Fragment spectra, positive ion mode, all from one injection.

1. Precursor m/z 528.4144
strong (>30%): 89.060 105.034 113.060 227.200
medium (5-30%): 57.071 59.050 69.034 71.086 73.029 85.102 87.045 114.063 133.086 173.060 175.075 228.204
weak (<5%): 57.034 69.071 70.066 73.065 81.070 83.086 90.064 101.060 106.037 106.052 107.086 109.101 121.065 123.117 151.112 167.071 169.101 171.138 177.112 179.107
Small ions: 89.060 C4H9O2+, 87.045 C4H7O2+, 85.102 C6H13+, 73.029 C3H5O2+, 71.086 C5H11+, 59.050 C3H7O+, 57.071 C4H9+. Often a marker: 89.060 (polyethylene glycol unit); isomers are possible. Observed at 19.0 min.

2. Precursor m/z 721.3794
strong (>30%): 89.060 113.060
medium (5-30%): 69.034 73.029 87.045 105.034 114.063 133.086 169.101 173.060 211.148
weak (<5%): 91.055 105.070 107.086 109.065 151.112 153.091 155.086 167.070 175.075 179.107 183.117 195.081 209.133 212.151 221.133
Candidate ion formulas, none certain: C38H57O13+ (score 0.14, explains 96%). Small ions: 89.060 C4H9O2+, 87.045 C4H7O2+, 73.029 C3H5O2+. Often a marker: 89.060 (polyethylene glycol unit); isomers are possible. Observed at 19.1 min.

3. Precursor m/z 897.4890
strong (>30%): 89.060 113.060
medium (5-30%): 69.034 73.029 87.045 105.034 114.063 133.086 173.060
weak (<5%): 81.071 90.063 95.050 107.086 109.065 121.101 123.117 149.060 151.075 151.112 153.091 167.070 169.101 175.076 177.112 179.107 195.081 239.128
Small ions: 89.060 C4H9O2+, 87.045 C4H7O2+, 73.029 C3H5O2+. Often a marker: 89.060 (polyethylene glycol unit); isomers are possible. Observed at 19.1 min.

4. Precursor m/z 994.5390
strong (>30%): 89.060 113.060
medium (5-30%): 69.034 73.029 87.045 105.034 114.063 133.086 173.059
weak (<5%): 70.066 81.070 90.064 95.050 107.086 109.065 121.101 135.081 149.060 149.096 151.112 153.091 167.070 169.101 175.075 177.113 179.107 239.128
Small ions: 89.060 C4H9O2+, 87.045 C4H7O2+, 73.029 C3H5O2+. Often a marker: 89.060 (polyethylene glycol unit); isomers are possible. Observed at 19.1 min.

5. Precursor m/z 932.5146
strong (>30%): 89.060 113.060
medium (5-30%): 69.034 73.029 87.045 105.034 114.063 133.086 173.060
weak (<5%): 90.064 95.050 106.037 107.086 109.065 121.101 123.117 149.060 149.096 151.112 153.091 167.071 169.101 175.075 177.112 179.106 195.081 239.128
Small ions: 89.060 C4H9O2+, 87.045 C4H7O2+, 73.029 C3H5O2+. Often a marker: 89.060 (polyethylene glycol unit); isomers are possible. Observed at 19.1 min.

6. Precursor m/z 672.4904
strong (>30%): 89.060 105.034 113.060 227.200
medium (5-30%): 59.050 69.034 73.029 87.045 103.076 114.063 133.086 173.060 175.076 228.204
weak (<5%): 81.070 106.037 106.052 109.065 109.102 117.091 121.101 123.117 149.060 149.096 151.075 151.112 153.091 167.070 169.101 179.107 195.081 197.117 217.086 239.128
Tentatively CCCCCCCCCCCC(=O)OCCOCCOCCOCCOCCOCCOCCOCCOCCOCCOC or a related isomer (C33H66O12, [M+NH4]+). Observed at 19.0 min.
Assigned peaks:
- 227.200 C14H27O2+
- 175.076 C11H11O2+
- 169.101 C13H13+
- 113.060 C6H9O2+
- 105.034 C7H5O+
- 103.076 C5H11O2+
- 89.060 C4H9O2+
- 87.045 C4H7O2+
- 73.029 C3H5O2+
- 69.034 C4H5O+
- 59.050 C3H7O+
Chance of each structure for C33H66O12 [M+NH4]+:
- 0.59 CCCCCCCCCCCC(=O)OCCOCCOCCOCCOCCOCCOCCOCCOCCOCCOC
- 0.41 other

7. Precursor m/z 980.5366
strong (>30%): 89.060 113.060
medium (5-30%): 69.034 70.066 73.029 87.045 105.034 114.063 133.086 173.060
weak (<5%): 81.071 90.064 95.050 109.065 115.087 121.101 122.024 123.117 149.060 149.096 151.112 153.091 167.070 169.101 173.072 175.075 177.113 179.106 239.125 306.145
Small ions: 89.060 C4H9O2+, 87.045 C4H7O2+, 73.029 C3H5O2+, 70.066 C4H8N+. Often a marker: 89.060 (polyethylene glycol unit); isomers are possible. Observed at 19.1 min.

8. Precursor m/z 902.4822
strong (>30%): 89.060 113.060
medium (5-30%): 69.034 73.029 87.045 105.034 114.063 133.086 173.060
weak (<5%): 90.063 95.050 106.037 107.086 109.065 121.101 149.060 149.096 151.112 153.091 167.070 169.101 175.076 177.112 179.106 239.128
Small ions: 89.060 C4H9O2+, 87.045 C4H7O2+, 73.029 C3H5O2+. Often a marker: 89.060 (polyethylene glycol unit); isomers are possible. Observed at 19.1 min.

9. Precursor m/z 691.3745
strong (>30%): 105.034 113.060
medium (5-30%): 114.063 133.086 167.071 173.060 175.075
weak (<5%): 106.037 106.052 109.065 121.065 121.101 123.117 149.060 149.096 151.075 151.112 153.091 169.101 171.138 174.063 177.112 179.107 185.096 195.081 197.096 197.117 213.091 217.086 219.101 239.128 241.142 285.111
Candidate ion formulas, none certain: C30H59O17+ (score 0.16, explains 95%). Observed at 19.1 min.

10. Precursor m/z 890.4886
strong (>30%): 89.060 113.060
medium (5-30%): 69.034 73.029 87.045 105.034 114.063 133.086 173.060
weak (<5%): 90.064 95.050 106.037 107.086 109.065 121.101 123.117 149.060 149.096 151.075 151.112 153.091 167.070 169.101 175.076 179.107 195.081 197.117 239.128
Small ions: 89.060 C4H9O2+, 87.045 C4H7O2+, 73.029 C3H5O2+. Often a marker: 89.060 (polyethylene glycol unit); isomers are possible. Observed at 19.1 min.

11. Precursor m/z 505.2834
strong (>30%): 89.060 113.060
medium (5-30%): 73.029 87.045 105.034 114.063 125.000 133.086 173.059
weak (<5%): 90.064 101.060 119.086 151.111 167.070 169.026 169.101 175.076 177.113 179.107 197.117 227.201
Small ions: 89.060 C4H9O2+, 87.045 C4H7O2+, 73.029 C3H5O2+. Often a marker: 89.060 (polyethylene glycol unit); isomers are possible. Observed at 19.1 min.

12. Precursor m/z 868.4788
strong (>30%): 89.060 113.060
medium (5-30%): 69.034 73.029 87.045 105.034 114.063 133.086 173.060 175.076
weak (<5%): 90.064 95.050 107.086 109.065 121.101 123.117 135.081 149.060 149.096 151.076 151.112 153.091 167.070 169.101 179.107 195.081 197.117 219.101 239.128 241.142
Small ions: 89.060 C4H9O2+, 87.045 C4H7O2+, 73.029 C3H5O2+. Often a marker: 89.060 (polyethylene glycol unit); isomers are possible. Observed at 19.0 min.

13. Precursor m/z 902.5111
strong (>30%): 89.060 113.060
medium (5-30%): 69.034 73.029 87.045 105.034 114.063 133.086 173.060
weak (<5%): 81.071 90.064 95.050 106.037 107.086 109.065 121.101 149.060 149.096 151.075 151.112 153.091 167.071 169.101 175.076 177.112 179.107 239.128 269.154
Small ions: 89.060 C4H9O2+, 87.045 C4H7O2+, 73.029 C3H5O2+. Often a marker: 89.060 (polyethylene glycol unit); isomers are possible. Observed at 19.0 min.

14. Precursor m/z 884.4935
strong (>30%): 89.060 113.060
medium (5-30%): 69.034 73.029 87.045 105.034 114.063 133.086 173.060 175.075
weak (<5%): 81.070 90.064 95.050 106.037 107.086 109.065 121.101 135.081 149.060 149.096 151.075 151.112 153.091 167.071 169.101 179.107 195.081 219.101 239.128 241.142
Ion formula probably C45H72NO16+. The selected precursor is its M+2 isotope peak. Observed at 19.1 min.

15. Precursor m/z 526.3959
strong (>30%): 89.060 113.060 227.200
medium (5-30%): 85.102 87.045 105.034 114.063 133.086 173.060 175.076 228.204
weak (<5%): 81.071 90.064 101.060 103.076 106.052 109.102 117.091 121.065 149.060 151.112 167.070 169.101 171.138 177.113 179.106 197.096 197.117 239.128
Ion C26H56NO9+, likely [M+NH4]+ of C26H52O9; structure open. Observed at 19.1 min.
Assigned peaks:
- 227.200 C14H27O2+
- 175.076 C11H11O2+
- 169.101 C13H13+
- 167.070 C9H11O3+
- 113.060 C6H9O2+
- 105.034 C7H5O+
- 89.060 C4H9O2+
- 87.045 C4H7O2+
- 85.102 C6H13+
Chance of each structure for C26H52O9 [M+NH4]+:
- 0.12 CCCCCCCCCCCC(=O)OCCOCCOCCOCCOCCOCCOCCO
- 0.88 other

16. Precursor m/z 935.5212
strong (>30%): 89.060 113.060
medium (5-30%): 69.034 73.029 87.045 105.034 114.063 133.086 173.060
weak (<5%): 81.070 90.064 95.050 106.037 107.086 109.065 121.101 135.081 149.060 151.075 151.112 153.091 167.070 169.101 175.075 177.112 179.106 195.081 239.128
Small ions: 89.060 C4H9O2+, 87.045 C4H7O2+, 73.029 C3H5O2+. Often a marker: 89.060 (polyethylene glycol unit); isomers are possible. Observed at 19.1 min.

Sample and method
Source: Theonella swinhoei
MS platform: Q Exactive
Study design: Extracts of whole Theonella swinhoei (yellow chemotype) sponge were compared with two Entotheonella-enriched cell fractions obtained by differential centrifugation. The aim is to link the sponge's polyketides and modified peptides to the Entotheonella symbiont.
Strain: yellow chemotype
Title: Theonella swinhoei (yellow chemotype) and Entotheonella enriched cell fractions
